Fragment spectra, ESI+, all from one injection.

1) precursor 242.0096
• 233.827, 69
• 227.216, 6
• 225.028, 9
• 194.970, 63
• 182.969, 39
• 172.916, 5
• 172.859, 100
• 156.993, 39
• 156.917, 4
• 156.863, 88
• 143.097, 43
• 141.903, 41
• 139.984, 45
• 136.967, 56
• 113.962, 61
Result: Likely inorganic or metal-containing ion. Elutes at 392 s.

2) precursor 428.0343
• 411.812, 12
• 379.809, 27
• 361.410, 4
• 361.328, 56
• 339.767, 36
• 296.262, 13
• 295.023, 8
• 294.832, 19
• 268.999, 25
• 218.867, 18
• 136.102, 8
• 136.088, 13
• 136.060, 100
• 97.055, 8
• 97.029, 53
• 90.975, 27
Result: Ion formula probably C10H16N5O10P2+. This scan alone may not settle the call. Elutes at 380 s.

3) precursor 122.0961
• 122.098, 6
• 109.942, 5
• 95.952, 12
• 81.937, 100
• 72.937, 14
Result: Ion formula probably C8H12N+. Much of the strong signal is not assigned to this ion. Elutes at 383 s.

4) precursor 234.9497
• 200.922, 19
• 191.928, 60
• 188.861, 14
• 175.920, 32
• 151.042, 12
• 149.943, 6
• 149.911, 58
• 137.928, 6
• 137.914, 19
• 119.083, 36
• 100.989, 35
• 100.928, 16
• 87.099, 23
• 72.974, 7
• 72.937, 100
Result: Likely inorganic or metal-containing ion. Elutes at 378 s.

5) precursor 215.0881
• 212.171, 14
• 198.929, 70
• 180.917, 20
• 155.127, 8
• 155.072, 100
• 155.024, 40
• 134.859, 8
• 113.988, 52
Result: Ion formula probably C14H15S+. This scan alone may not settle the call. Much of the strong signal is not assigned to this ion. Elutes at 399 s.

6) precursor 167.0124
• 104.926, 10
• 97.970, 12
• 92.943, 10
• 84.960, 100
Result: Likely inorganic or metal-containing ion. Elutes at 385 s.

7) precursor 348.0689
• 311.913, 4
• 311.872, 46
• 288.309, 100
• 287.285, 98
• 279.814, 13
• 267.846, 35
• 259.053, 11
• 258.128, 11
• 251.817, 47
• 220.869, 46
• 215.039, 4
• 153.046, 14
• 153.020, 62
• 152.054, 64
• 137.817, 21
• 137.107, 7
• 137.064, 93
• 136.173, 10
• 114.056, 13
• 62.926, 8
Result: Ion formula probably C10H15N5O7P+. This scan alone may not settle the call. Much of the strong signal is not assigned to this ion. Elutes at 402 s.

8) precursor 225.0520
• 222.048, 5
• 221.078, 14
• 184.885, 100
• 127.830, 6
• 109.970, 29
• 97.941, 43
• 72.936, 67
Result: Ion formula probably C7H14O6P+. Much of the strong signal is not assigned to this ion. Elutes at 389 s.

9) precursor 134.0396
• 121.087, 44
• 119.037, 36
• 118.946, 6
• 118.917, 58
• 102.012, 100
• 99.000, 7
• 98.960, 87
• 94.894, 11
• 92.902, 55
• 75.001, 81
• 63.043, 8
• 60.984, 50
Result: No annotation. Elutes at 399 s.

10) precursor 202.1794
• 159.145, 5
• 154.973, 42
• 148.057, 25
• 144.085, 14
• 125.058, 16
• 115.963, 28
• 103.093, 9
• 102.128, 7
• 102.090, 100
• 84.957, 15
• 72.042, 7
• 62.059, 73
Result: Ion formula probably C11H24NO2+. Much of the strong signal is not assigned to this ion. Elutes at 383 s.

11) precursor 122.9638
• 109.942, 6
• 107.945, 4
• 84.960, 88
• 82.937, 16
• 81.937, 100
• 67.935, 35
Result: Likely inorganic or metal-containing ion. Elutes at 383 s.

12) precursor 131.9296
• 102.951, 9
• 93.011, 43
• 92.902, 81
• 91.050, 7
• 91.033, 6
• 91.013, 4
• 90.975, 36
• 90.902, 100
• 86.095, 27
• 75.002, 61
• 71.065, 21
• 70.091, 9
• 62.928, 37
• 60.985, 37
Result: Likely inorganic or metal-containing ion. Elutes at 380 s.

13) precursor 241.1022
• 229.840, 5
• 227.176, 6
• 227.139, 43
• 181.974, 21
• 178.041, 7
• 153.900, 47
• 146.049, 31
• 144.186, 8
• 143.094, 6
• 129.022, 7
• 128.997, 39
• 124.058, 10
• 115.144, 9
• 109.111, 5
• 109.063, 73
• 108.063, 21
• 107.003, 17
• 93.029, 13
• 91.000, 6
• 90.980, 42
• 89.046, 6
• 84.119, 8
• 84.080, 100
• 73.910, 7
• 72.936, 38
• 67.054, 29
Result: Unassigned. Elutes at 397 s.

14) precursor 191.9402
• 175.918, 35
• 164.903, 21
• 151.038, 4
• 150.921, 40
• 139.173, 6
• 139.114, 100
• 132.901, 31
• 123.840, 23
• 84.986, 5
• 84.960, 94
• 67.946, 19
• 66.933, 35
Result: Likely inorganic or metal-containing ion. Elutes at 389 s.

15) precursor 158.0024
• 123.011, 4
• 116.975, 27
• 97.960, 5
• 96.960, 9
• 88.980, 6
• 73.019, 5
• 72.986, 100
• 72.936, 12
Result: Likely inorganic or metal-containing ion. Elutes at 391 s.

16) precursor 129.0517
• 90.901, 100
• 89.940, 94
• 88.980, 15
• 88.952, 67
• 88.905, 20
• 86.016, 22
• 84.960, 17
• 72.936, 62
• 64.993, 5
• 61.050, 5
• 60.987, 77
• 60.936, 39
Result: Likely inorganic or metal-containing ion. This scan alone may not settle the call. Elutes at 383 s.

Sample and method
Species: Homo sapiens
Mass spectrometer: 6540 Q-TOF LC/MS
This injection: time: 16 h; treatment: IL-12/IL-18 plus anti-CD3/CD28; material: MAIT cells (CD161+ TCR Va7.2+), intracellular extract
Title: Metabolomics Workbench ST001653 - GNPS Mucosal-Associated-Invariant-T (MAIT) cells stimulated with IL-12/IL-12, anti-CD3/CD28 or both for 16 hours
Keywords: GNPS, Metabolomics, Metabolomics Workbench
Repository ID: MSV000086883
